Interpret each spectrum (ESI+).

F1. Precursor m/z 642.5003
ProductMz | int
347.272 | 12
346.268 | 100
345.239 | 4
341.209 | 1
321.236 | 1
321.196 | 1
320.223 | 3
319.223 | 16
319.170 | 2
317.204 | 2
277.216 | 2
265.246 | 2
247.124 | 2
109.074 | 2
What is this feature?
Formula candidates: C35H68N3O7+ 0.22. RT 7.4 min.

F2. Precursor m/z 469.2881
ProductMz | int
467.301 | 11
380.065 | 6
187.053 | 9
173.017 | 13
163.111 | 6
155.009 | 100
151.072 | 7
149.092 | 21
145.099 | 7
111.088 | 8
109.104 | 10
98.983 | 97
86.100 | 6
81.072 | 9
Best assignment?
Unassigned. RT 6.8 min.

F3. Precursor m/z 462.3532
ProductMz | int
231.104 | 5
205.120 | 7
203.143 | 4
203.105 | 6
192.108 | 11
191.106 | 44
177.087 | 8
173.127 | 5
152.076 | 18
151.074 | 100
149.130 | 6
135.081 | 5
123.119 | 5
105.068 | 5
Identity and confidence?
C28H48NO4+; most likely C28H44O4 as [M+NH4]+. No structure assigned. Likely class: Prenol lipids. Estimated probability 0.90. RT 7.3 min.
Fragment ions: 205.120 = C13H17O2+; 203.143 = C14H19O+; 203.105 = C13H15O2+; 191.106 = C12H15O2+; 151.074 = C9H11O2+; 135.081 = C9H11O+

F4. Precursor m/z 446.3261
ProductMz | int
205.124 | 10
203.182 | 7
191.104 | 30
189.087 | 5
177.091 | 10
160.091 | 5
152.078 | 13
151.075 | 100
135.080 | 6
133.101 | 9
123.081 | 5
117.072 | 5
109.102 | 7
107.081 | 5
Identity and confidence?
Ion formula probably C27H44NO4+. Estimated probability 0.86. RT 7.3 min.
Fragment ions: 205.124 = C13H17O2+; 177.091 = C11H13O2+; 151.075 = C9H11O2+; 135.080 = C9H11O+; 133.101 = C10H13+; 123.081 = C8H11O+; 109.102 = C8H13+

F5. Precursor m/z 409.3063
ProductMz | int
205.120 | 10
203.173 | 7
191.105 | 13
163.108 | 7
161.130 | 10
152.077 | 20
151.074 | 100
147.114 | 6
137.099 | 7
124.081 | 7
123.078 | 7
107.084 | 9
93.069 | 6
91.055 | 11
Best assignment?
Ion formula probably C28H41O2+. This scan alone may not settle the call. Estimated probability 0.86. RT 8.1 min.
Fragment ions: 191.105 = C12H15O2+; 151.074 = C9H11O2+; 107.084 = C8H11+; 93.069 = C7H9+; 91.055 = C7H7+
Possible structures for C28H42O3 [M+H-H2O]+ (probability): 13'-Hydroxy-gamma-tocotrienol, CC(=CCCC(C)=CCCC(C)=CCCC1(C)CCc2cc(O)c(C)c(C)c2O1)CO, p=0.15; not listed, p=0.85

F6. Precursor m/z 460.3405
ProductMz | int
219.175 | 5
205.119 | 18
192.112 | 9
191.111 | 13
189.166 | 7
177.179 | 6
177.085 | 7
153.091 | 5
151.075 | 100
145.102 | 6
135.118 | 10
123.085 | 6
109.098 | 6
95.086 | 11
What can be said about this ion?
Ion formula probably C28H46NO4+. Estimated probability 0.76. RT 8.0 min.
Fragment ions: 219.175 = C15H23O+; 153.091 = C9H13O2+; 151.075 = C9H11O2+; 145.102 = C11H13+; 135.118 = C10H15+; 95.086 = C7H11+
Possible structures for C28H42O4 [M+NH4]+ (probability): atomaric acid, COc1cc(C)c(O)c(CC2(C)C(C)CCC3(C)C(CCC(=O)O)C(=C(C)C)CCC23)c1, p=0.07; COc1cc(C)c(O)c(CC=C(C)CC(O)C=C(C)CCC=C(C)C(O)CC=C(C)C)c1, p=0.05; not listed, p=0.88

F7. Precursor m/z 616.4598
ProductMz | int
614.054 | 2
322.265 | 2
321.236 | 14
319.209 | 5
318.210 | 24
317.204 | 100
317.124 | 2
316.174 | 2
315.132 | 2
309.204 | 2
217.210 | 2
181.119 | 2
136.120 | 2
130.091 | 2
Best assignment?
Ion formula probably C36H64NaO6+. What was isolated is the M+1 isotope of that ion. RT 7.0 min.

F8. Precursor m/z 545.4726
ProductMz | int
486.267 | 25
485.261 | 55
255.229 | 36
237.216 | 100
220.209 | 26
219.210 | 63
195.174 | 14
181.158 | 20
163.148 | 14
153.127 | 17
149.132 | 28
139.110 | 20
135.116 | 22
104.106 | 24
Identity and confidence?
By mass alone: 163.148 C12H19+, 104.106 C5H14NO+. Often a marker: 104.106 (choline); isomers are possible. RT 6.8 min.

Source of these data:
Organism: Mus musculus
Instrument: maXis
Study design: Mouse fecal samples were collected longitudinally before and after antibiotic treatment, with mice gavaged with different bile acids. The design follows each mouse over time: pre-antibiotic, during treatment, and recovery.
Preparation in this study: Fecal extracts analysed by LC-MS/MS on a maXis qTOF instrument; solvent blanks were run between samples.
Run details: treatment: antibiotics (ampicillin, vancomycin, neomycin, metronidazole) and bile acid gavage; material: feces; method: maXis qTOF, LC-MS/MS; time: before antibiotics
Data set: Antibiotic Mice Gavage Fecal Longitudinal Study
